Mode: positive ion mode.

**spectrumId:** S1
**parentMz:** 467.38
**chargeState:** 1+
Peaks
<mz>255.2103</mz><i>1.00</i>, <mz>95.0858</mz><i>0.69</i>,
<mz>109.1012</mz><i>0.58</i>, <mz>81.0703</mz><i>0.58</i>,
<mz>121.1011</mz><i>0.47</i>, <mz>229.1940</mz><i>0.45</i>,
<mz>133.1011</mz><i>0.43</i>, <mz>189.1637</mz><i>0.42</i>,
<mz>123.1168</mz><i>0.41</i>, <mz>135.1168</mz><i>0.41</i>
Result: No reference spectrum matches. Formula: undetermined. By mass alone: 135.1168 C10H15+, 133.1011 C10H13+, 123.1168 C9H15+, 109.1012 C8H13+, 95.0858 C7H11+, 81.0703 C6H9+. RT = 610 s

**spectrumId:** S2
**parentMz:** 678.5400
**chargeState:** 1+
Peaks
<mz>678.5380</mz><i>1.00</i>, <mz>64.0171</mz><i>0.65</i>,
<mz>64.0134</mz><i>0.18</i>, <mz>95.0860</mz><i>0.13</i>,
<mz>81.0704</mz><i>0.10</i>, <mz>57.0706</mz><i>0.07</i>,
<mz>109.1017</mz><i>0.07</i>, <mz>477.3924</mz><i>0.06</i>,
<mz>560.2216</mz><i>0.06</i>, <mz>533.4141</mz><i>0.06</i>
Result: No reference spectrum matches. Formula: undetermined. By mass alone: 109.1017 C8H13+, 95.0860 C7H11+, 81.0704 C6H9+, 57.0706 C4H9+. RT = 612 s

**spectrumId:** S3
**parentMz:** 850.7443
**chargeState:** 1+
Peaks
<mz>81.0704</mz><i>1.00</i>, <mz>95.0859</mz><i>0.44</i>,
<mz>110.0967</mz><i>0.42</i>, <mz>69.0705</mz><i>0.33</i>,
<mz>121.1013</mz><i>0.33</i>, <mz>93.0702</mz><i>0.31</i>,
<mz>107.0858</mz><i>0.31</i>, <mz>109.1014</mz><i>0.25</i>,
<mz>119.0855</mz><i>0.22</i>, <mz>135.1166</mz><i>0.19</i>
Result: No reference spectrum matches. Formula: undetermined. By mass alone: 135.1166 C10H15+, 119.0855 C9H11+, 110.0967 C7H12N+, 109.1014 C8H13+, 107.0858 C8H11+, 95.0859 C7H11+, 93.0702 C7H9+, 81.0704 C6H9+, 69.0705 C5H9+. RT = 607 s

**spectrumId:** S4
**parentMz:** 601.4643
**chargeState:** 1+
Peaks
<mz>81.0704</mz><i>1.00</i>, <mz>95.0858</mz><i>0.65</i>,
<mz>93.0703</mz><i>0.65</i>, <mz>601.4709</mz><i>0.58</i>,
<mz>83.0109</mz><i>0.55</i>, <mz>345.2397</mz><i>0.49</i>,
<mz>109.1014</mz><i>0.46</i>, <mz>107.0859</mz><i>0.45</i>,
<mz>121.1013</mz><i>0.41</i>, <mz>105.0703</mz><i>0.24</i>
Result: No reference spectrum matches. Formula: undetermined. By mass alone: 109.1014 C8H13+, 107.0859 C8H11+, 105.0703 C8H9+, 95.0858 C7H11+, 93.0703 C7H9+, 81.0704 C6H9+. RT = 613 s

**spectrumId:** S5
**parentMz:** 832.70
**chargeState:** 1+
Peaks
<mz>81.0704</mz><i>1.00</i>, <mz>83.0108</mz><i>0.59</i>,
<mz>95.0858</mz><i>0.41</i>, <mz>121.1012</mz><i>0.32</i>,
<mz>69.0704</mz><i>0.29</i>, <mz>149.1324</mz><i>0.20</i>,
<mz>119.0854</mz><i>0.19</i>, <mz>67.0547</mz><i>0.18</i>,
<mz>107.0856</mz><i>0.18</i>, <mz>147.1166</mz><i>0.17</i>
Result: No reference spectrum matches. Formula: undetermined. By mass alone: 149.1324 C11H17+, 147.1166 C11H15+, 119.0854 C9H11+, 107.0856 C8H11+, 95.0858 C7H11+, 81.0704 C6H9+, 69.0704 C5H9+, 67.0547 C5H7+. RT = 614 s

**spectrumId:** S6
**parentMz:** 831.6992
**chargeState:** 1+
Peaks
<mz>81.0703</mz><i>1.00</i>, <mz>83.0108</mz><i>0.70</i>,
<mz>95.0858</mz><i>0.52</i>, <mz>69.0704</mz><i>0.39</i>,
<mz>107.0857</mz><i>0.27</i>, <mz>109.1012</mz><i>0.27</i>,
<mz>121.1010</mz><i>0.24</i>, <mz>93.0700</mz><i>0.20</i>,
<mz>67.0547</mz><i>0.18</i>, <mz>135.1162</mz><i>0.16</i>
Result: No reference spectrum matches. Formula: undetermined. By mass alone: 109.1012 C8H13+, 107.0857 C8H11+, 95.0858 C7H11+, 93.0700 C7H9+, 81.0703 C6H9+, 69.0704 C5H9+, 67.0547 C5H7+. RT = 613 s

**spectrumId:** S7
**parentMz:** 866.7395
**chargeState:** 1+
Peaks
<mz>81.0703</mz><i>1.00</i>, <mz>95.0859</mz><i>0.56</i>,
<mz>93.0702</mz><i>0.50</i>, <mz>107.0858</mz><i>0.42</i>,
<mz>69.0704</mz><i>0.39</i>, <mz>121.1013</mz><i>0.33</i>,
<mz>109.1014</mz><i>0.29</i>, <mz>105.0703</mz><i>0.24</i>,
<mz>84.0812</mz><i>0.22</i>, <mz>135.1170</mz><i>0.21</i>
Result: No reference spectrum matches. Formula: undetermined. By mass alone: 135.1170 C10H15+, 109.1014 C8H13+, 107.0858 C8H11+, 105.0703 C8H9+, 95.0859 C7H11+, 93.0702 C7H9+, 84.0812 C5H10N+, 81.0703 C6H9+, 69.0704 C5H9+. RT = 612 s

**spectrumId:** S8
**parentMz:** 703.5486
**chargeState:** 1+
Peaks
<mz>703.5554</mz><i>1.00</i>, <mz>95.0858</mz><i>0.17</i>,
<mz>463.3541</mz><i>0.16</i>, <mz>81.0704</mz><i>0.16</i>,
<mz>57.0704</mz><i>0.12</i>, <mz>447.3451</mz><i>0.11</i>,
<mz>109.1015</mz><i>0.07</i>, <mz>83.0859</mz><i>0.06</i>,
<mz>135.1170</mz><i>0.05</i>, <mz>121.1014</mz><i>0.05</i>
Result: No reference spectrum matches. Formula: undetermined. By mass alone: 135.1170 C10H15+, 109.1015 C8H13+, 95.0858 C7H11+, 83.0859 C6H11+, 81.0704 C6H9+, 57.0704 C4H9+. RT = 614 s

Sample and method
Sample origin: Euphorbiaceae
MS platform: Q-Exactive Plus
Preparation in this study: Crude EtOAc extracts of plant material; Q-Exactive Plus, data-dependent MS2, positive ionisation mode.
Setting: New Caledonia
Method: Q-Exactive Plus, ddMS2, positive mode
Extract: ethyl acetate
Material: plant crude extract
Title: New Caledonian Euphorbiaceae part1
Accession: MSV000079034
